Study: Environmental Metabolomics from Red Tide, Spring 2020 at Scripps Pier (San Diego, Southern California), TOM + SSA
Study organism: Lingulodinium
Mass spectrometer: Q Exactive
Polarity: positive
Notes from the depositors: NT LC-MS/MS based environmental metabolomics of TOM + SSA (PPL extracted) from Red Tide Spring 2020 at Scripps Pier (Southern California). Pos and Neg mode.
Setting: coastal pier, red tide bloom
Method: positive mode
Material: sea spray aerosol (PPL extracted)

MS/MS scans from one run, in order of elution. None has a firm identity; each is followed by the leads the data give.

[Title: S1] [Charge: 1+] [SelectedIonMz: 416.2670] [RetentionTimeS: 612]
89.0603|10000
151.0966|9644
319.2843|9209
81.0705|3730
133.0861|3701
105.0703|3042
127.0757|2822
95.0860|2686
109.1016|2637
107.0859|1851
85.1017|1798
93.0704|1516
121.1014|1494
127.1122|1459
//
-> Likely 2-[2-(2-dodecoxyethoxy)ethoxy]ethyl hydrogen sulfate, CCCCCCCCCCCCOCCOCCOCCOS(=O)(=O)O or a close isomer (C18H38O7S, [M+NH4]+).
Peaks: m/z 81.0705 C6H9+; m/z 85.1017 C6H13+; m/z 89.0603 C4H9O2+; m/z 93.0704 C7H9+; m/z 95.0860 C7H11+; m/z 105.0703 C8H9+; m/z 107.0859 C8H11+; m/z 109.1016 C8H13+; m/z 127.0757 C7H11O2+; m/z 127.1122 C8H15O+; m/z 151.0966 C6H15O4+; m/z 319.2843 C18H39O4+ (H3NO3S lost)
Structure candidates for C18H38O7S [M+NH4]+, most likely first: 2-[2-(2-dodecoxyethoxy)ethoxy]ethyl hydrogen sulfate, CCCCCCCCCCCCOCCOCCOCCOS(=O)(=O)O, p=71%; something else, p=29%

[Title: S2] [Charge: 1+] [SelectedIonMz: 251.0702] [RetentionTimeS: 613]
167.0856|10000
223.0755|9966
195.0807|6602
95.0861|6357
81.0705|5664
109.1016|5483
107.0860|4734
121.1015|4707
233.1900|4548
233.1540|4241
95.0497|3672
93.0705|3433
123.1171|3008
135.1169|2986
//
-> The ion is C16H11O3+.

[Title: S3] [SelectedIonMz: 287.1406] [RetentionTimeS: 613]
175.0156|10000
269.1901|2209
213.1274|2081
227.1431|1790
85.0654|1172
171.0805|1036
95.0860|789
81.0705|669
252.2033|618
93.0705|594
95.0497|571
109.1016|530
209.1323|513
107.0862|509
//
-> Low-mass fragments fit 109.1016 C8H13+, 107.0862 C8H11+, 95.0860 C7H11+, 95.0497 C6H7O+, 93.0705 C7H9+, 85.0654 C5H9O+, 81.0705 C6H9+. Tentative formulas, best first: C14H24O4P+ (score 0.50, explains 61%); C19H20NaO+ (score 0.10, explains 79%). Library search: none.

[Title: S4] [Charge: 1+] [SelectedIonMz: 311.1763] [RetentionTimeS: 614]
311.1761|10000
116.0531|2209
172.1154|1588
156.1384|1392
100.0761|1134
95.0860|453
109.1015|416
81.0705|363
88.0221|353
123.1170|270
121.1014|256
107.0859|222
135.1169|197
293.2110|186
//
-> Low-mass fragments fit 156.1384 C9H18NO+, 135.1169 C10H15+, 123.1170 C9H15+, 109.1015 C8H13+, 107.0859 C8H11+, 100.0761 C5H10NO+, 95.0860 C7H11+, 81.0705 C6H9+. No formula scored well. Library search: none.

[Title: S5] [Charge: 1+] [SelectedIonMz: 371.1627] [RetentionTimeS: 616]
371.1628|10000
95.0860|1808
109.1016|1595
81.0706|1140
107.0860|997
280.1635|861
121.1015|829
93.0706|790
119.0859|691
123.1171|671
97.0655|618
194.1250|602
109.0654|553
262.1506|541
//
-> Low-mass fragments fit 123.1171 C9H15+, 119.0859 C9H11+, 109.1016 C8H13+, 109.0654 C7H9O+, 107.0860 C8H11+, 97.0655 C6H9O+, 95.0860 C7H11+, 93.0706 C7H9+, 81.0706 C6H9+. No formula scored well. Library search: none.

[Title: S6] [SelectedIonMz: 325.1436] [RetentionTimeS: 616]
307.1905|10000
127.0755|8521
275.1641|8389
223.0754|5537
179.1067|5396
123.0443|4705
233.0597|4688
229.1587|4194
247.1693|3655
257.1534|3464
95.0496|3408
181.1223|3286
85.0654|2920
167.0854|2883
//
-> Ion formula probably C20H21O4+.
Peaks: m/z 85.0654 C5H9O+; m/z 95.0496 C6H7O+; m/z 123.0443 C7H7O2+; m/z 127.0755 C7H11O2+ (C13H10O2 lost); m/z 167.0854 C13H11+ (C7H10O4 lost); m/z 179.1067 C11H15O2+ (C9H6O2 lost); m/z 223.0754 C15H11O2+ (C5H10O2 lost)

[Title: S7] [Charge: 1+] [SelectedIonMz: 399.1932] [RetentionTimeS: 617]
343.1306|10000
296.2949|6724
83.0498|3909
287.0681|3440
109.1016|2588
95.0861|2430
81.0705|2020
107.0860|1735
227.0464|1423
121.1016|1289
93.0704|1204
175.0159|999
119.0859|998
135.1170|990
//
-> Losses from the precursor: C4H8 to 343.1306. Low-mass fragments fit 135.1170 C10H15+, 119.0859 C9H11+, 109.1016 C8H13+, 107.0860 C8H11+, 95.0861 C7H11+, 93.0704 C7H9+, 83.0498 C5H7O+, 81.0705 C6H9+. No formula scored well. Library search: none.

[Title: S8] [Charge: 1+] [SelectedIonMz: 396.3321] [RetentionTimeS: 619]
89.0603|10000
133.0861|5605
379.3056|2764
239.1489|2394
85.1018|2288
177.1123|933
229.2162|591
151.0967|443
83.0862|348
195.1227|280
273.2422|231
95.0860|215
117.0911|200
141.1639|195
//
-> Tentatively 2-[2-[2-[2-(2-decoxyethoxy)ethoxy]ethoxy]ethoxy]ethanol, CCCCCCCCCCOCCOCCOCCOCCOCCO or a related isomer (C20H42O6, [M+NH4]+).
Peaks: m/z 85.1018 C6H13+; m/z 89.0603 C4H9O2+; m/z 151.0967 C6H15O4+; m/z 177.1123 C8H17O4+; m/z 239.1489 C10H23O6+ (C10H23N lost); m/z 379.3056 C20H43O6+ (NH3 lost)
Structure candidates for C20H42O6 [M+NH4]+, most likely first: 2-[2-[2-[2-(2-decoxyethoxy)ethoxy]ethoxy]ethoxy]ethanol, CCCCCCCCCCOCCOCCOCCOCCOCCO, p=51%; CCCCC(C)CCCCOCCOCCOCCOCCOCCO, p=6%; CCCCCCC(C)CCOCCOCCOCCOCCOCCO, p=5%; CC(C)CCCCCCCOCCOCCOCCOCCOCCO, p=4%; CCCCCC(C)CCCOCCOCCOCCOCCOCCO, p=4%; something else, p=30%

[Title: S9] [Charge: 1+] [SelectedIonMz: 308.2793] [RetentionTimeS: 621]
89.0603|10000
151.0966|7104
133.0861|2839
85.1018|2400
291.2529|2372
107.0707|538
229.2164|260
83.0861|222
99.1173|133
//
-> Tentatively 2-[2-(2-decoxyethoxy)ethoxy]ethanol, CCCCCCCCCCOCCOCCOCCO or a related isomer (C16H34O4, [M+NH4]+). Class: Organooxygen compounds.
Peaks: m/z 85.1018 C6H13+; m/z 107.0707 C4H11O3+; m/z 151.0966 C6H15O4+ (C10H23N lost); m/z 291.2529 C16H35O4+ (NH3 lost)
Structure candidates for C16H34O4 [M+NH4]+, most likely first: 2-[2-(2-decoxyethoxy)ethoxy]ethanol, CCCCCCCCCCOCCOCCOCCO, p=56%; 2-[2-[2-(8-methylnonoxy)ethoxy]ethoxy]ethanol, CC(C)CCCCCCCOCCOCCOCCO, p=11%; something else, p=33%

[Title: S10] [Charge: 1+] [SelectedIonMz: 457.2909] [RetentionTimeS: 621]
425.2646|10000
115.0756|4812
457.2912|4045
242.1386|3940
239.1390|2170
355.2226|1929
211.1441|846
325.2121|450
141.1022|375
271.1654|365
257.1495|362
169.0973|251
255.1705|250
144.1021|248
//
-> Ion formula probably C23H41N2O7+.
Peaks: m/z 115.0756 C6H11O2+; m/z 211.1441 C11H19N2O2+; m/z 239.1390 C12H19N2O3+; m/z 242.1386 C12H20NO4+; m/z 325.2121 C17H29N2O4+ (C6H12O3 lost); m/z 355.2226 C18H31N2O5+ (C5H10O2 lost); m/z 425.2646 C22H37N2O6+ (CH4O lost); m/z 457.2912 precursor

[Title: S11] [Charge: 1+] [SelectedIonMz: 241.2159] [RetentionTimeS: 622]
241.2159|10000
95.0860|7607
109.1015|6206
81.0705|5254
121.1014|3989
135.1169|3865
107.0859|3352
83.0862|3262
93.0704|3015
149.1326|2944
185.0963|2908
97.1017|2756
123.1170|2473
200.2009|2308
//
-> C15H29O2+; most likely C15H28O2 as [M+H]+. No structure assigned.
Peaks: m/z 81.0705 C6H9+ (C9H20O2 lost); m/z 83.0862 C6H11+ (C9H18O2 lost); m/z 93.0704 C7H9+ (C8H20O2 lost); m/z 95.0860 C7H11+ (C8H18O2 lost); m/z 97.1017 C7H13+ (C8H16O2 lost); m/z 107.0859 C8H11+ (C7H18O2 lost); m/z 109.1015 C8H13+ (C7H16O2 lost); m/z 123.1170 C9H15+ (C6H14O2 lost); m/z 241.2159 precursor

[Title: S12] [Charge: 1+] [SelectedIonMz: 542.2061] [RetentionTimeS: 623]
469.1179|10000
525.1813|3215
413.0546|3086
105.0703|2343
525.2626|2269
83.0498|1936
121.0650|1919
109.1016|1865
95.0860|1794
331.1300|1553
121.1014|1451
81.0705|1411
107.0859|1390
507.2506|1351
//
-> Ion formula probably C25H38NO8P2+. This scan alone may not settle the call.
Peaks: m/z 81.0705 C6H9+; m/z 83.0498 C5H7O+; m/z 95.0860 C7H11+; m/z 105.0703 C8H9+; m/z 107.0859 C8H11+; m/z 109.1016 C8H13+; m/z 121.0650 C8H9O+; m/z 469.1179 C21H27O8P2+ (C4H11N lost); m/z 525.1813 C25H35O8P2+ (NH3 lost)

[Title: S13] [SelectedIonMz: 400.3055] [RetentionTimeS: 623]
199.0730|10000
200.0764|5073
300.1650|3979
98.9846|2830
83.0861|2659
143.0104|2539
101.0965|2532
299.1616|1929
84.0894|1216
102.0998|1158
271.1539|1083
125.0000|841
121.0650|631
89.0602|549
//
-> C22H42NO5+; most likely C22H38O5 as [M+NH4]+. No structure assigned. Some main peaks are unassigned, so the spectrum may be mixed.

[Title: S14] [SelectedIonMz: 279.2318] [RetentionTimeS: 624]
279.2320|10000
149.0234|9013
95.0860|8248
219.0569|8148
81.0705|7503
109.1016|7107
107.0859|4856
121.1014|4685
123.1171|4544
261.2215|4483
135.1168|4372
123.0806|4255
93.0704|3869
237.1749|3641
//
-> The ion is C18H31O2+.
Peaks: m/z 81.0705 C6H9+ (C12H22O2 lost); m/z 93.0704 C7H9+ (C11H22O2 lost); m/z 95.0860 C7H11+ (C11H20O2 lost); m/z 107.0859 C8H11+ (C10H20O2 lost); m/z 109.1016 C8H13+ (C10H18O2 lost); m/z 123.1171 C9H15+ (C9H16O2 lost); m/z 135.1168 C10H15+ (C8H16O2 lost); m/z 261.2215 C18H29O+ (H2O lost); m/z 279.2320 precursor

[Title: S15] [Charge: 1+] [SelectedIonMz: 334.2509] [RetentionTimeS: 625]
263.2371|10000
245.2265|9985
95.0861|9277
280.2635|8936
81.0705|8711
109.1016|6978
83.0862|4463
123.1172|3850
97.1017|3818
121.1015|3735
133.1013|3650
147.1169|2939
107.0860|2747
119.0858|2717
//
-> Low-mass fragments fit 147.1169 C11H15+, 123.1172 C9H15+, 119.0858 C9H11+, 109.1016 C8H13+, 107.0860 C8H11+, 97.1017 C7H13+, 95.0861 C7H11+, 83.0862 C6H11+, 81.0705 C6H9+. No formula scored well. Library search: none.

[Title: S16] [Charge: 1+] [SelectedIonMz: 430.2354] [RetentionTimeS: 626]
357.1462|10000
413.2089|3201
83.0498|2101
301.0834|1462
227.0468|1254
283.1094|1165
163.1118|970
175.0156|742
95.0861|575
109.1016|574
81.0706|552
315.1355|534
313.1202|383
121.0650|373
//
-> Ion formula probably C21H37NO6P+.
Peaks: m/z 81.0706 C6H9+; m/z 83.0498 C5H7O+; m/z 95.0861 C7H11+; m/z 109.1016 C8H13+; m/z 163.1118 C11H15O+; m/z 175.0156 C6H8O4P+; m/z 227.0468 C10H12O4P+; m/z 283.1094 C14H20O4P+ (C7H17NO2 lost); m/z 301.0834 C13H18O6P+ (C8H19N lost); m/z 315.1355 C15H24O5P+ (C6H13NO lost); m/z 357.1462 C17H26O6P+ (C4H11N lost); m/z 413.2089 C21H34O6P+ (NH3 lost)

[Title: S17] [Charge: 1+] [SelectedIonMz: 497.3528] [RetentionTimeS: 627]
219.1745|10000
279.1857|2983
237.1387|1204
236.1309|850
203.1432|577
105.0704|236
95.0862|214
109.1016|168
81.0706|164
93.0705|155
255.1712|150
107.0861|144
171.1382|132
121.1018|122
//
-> Ion formula probably C34H45N2O+.
Peaks: m/z 203.1432 C14H19O+; m/z 219.1745 C15H23O+; m/z 237.1387 C16H17N2+; m/z 279.1857 C19H23N2+

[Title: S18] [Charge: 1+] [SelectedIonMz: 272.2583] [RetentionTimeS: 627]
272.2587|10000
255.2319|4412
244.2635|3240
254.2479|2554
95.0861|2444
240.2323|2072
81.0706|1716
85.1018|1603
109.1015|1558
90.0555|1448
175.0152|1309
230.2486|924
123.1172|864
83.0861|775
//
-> Tentatively the lipid NAE 14:0 (C16H33NO2, [M+H]+).
Peaks: m/z 81.0706 C6H9+ (C10H25NO2 lost); m/z 83.0861 C6H11+ (C10H23NO2 lost); m/z 85.1018 C6H13+ (C10H21NO2 lost); m/z 90.0555 C3H8NO2+ (C13H26 lost); m/z 95.0861 C7H11+ (C9H23NO2 lost); m/z 109.1015 C8H13+ (C8H21NO2 lost); m/z 123.1172 C9H15+ (C7H19NO2 lost); m/z 230.2486 C14H32NO+ (C2H2O lost); m/z 240.2323 C15H30NO+ (CH4O lost); m/z 244.2635 C15H34NO+ (CO lost); m/z 254.2479 C16H32NO+ (H2O lost); m/z 255.2319 C16H31O2+ (NH3 lost); m/z 272.2587 precursor

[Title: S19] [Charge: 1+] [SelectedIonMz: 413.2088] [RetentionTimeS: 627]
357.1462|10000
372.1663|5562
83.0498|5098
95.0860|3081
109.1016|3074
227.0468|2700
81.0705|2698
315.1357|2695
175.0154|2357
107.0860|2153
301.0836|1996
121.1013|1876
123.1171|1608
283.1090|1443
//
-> Losses from the precursor: C4H8 to 357.1462. Low-mass fragments fit 123.1171 C9H15+, 109.1016 C8H13+, 107.0860 C8H11+, 95.0860 C7H11+, 83.0498 C5H7O+, 81.0705 C6H9+. No formula scored well. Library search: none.

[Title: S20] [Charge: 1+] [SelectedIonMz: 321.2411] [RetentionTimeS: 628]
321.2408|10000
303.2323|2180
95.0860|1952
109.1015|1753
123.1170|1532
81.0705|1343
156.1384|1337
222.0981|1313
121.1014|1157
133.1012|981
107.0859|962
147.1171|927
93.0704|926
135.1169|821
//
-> Losses from the precursor: H2O to 303.2323. Low-mass fragments fit 156.1384 C9H18NO+, 147.1171 C11H15+, 135.1169 C10H15+, 123.1170 C9H15+, 109.1015 C8H13+, 107.0859 C8H11+, 95.0860 C7H11+, 93.0704 C7H9+, 81.0705 C6H9+. No formula scored well. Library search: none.

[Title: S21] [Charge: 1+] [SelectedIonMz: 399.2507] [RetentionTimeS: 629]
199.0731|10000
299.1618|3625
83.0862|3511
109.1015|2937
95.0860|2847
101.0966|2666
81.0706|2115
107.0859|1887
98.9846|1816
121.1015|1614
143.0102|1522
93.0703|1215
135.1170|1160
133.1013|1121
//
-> Tentatively Tri(butoxyethyl)phosphate, CCCCOCCOP(=O)(OCCOCCCC)OCCOCCCC (C18H39O7P, [M+H]+).
Peaks: m/z 81.0706 C6H9+; m/z 83.0862 C6H11+; m/z 93.0703 C7H9+; m/z 95.0860 C7H11+; m/z 98.9846 H4O4P+; m/z 101.0966 C6H13O+; m/z 107.0859 C8H11+; m/z 109.1015 C8H13+; m/z 135.1170 C10H15+; m/z 143.0102 C2H8O5P+; m/z 199.0731 C6H16O5P+; m/z 299.1618 C12H28O6P+ (C6H12O lost)
Structure candidates for C18H39O7P [M+H]+, most likely first: Tri(butoxyethyl)phosphate, CCCCOCCOP(=O)(OCCOCCCC)OCCOCCCC, p=61%; tris(3-hydroxyhexyl) phosphate, CCCC(O)CCOP(=O)(OCCC(O)CCC)OCCC(O)CCC, p=5%; something else, p=34%

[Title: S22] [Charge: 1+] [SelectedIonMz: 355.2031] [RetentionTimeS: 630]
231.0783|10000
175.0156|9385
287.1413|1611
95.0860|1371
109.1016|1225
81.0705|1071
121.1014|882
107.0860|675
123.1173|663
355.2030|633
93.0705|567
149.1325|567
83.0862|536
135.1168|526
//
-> Losses from the precursor: C5H8 to 287.1413. Low-mass fragments fit 149.1325 C11H17+, 135.1168 C10H15+, 123.1173 C9H15+, 109.1016 C8H13+, 107.0860 C8H11+, 95.0860 C7H11+, 93.0705 C7H9+, 83.0862 C6H11+, 81.0705 C6H9+. Tentative formulas, best first: C19H32O4P+ (score 0.25, explains 97%). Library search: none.

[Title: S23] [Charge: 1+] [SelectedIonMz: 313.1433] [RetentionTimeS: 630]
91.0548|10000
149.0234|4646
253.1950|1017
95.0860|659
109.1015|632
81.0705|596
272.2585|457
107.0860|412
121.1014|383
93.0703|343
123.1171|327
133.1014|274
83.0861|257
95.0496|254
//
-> Likely Benzyl butyl phthalate, CCCCOC(=O)c1ccccc1C(=O)OCc1ccccc1 or a close isomer (C19H20O4, [M+H]+). Class: Benzene and substituted derivatives.
Peaks: m/z 81.0705 C6H9+; m/z 91.0548 C7H7+; m/z 95.0860 C7H11+; m/z 107.0860 C8H11+; m/z 109.1015 C8H13+; m/z 149.0234 C8H5O3+ (C11H16O lost)
Structure candidates for C19H20O4 [M+H]+, most likely first: Benzyl butyl phthalate, CCCCOC(=O)c1ccccc1C(=O)OCc1ccccc1, p=89%; something else, p=11%

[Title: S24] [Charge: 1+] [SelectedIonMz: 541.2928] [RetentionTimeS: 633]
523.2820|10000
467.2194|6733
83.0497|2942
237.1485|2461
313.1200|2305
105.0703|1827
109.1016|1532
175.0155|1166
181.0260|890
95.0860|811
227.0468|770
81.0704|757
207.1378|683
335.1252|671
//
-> Tentative formulas, best first: C28H46O8P+ (score 0.73, explains 97%); C33H42NaO5+ (score 0.24, explains 97%). Under C28H46O8P+: assigned ions: 523.2820 C28H44O7P+, 467.2194 C24H36O7P+, 335.1252 C14H24O7P+, 313.1200 C15H22O5P+, 237.1485 C14H21O3+, 227.0468 C10H12O4P+, 207.1378 C13H19O2+, 181.0260 C5H10O5P+, 175.0155 C6H8O4P+, 109.1016 C8H13+, 105.0703 C8H9+, 95.0860 C7H11+, 83.0497 C5H7O+, 81.0704 C6H9+. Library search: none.

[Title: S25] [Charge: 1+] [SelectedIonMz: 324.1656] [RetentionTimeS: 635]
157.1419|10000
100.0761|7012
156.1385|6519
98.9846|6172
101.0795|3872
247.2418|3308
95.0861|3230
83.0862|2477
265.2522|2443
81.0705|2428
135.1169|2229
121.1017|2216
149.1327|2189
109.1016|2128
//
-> Low-mass fragments fit 156.1385 C9H18NO+, 109.1016 C8H13+, 100.0761 C5H10NO+, 95.0861 C7H11+, 83.0862 C6H11+, 81.0705 C6H9+. No formula scored well. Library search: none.

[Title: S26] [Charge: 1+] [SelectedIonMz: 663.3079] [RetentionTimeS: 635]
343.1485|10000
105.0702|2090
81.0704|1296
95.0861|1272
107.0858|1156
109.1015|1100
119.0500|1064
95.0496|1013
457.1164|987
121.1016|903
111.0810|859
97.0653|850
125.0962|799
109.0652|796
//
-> Low-mass fragments fit 125.0962 C8H13O+, 111.0810 C7H11O+, 109.1015 C8H13+, 109.0652 C7H9O+, 107.0858 C8H11+, 105.0702 C8H9+, 97.0653 C6H9O+, 95.0861 C7H11+, 95.0496 C6H7O+, 81.0704 C6H9+. Tentative formulas, best first: C27H51O18+ (score 0.31, explains 95%); C38H48O8P+ (score 0.23, explains 95%); C28H47N4O14+ (score 0.08, explains 95%). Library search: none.

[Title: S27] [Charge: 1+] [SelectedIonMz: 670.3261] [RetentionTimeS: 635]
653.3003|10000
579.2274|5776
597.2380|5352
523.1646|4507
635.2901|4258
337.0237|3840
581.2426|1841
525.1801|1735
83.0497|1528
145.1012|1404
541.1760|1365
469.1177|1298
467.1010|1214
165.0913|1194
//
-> Ion formula probably C33H54NO9P2+.
Peaks: m/z 83.0497 C5H7O+; m/z 145.1012 C11H13+; m/z 165.0913 C10H13O2+; m/z 337.0237 C11H15O8P2+; m/z 469.1177 C21H27O8P2+; m/z 525.1801 C25H35O8P2+ (C8H19NO lost); m/z 541.1760 C25H35O9P2+ (C8H19N lost); m/z 581.2426 C29H43O8P2+ (C4H11NO lost); m/z 597.2380 C29H43O9P2+ (C4H11N lost); m/z 635.2901 C33H49O8P2+ (H2O + NH3 lost); m/z 653.3003 C33H51O9P2+ (NH3 lost)

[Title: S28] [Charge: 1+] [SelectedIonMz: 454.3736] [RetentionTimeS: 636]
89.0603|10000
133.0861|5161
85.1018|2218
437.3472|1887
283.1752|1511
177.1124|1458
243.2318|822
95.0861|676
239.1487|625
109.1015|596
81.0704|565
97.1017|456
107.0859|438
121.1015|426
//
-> Tentatively CCCCCCCCCCCOCCOCCOCCOCCOCCOCCO or a related isomer (C23H48O7, [M+NH4]+). Class: Organooxygen compounds.
Peaks: m/z 81.0704 C6H9+; m/z 85.1018 C6H13+; m/z 89.0603 C4H9O2+; m/z 95.0861 C7H11+; m/z 97.1017 C7H13+; m/z 107.0859 C8H11+; m/z 109.1015 C8H13+; m/z 177.1124 C8H17O4+; m/z 239.1487 C10H23O6+; m/z 243.2318 C15H31O2+; m/z 283.1752 C12H27O7+ (C11H25N lost); m/z 437.3472 C23H49O7+ (NH3 lost)
Structure candidates for C23H48O7 [M+NH4]+, most likely first: CCCCCCCCCCCOCCOCCOCCOCCOCCOCCO, p=64%; something else, p=36%

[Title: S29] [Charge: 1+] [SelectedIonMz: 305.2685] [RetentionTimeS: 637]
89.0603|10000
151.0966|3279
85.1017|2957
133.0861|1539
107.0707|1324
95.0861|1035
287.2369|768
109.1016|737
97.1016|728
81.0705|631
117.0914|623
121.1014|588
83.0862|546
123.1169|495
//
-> Tentatively 2-[2-(2-undecoxyethoxy)ethoxy]ethanol, CCCCCCCCCCCOCCOCCOCCO or a related isomer (C17H36O4, [M+H]+). Class: Organooxygen compounds.
Peaks: m/z 81.0705 C6H9+; m/z 83.0862 C6H11+; m/z 85.1017 C6H13+; m/z 95.0861 C7H11+; m/z 97.1016 C7H13+; m/z 107.0707 C4H11O3+ (C13H26O lost); m/z 109.1016 C8H13+ (C9H24O4 lost); m/z 117.0914 C6H13O2+ (C11H24O2 lost); m/z 123.1169 C9H15+ (C8H22O4 lost); m/z 151.0966 C6H15O4+ (C11H22 lost)
Structure candidates for C17H36O4 [M+H]+, most likely first: 2-[2-(2-undecoxyethoxy)ethoxy]ethanol, CCCCCCCCCCCOCCOCCOCCO, p=68%; 2-[2-[2-(8-methyldecoxy)ethoxy]ethoxy]ethanol, CCC(C)CCCCCCCOCCOCCOCCO, p=3%; something else, p=29%
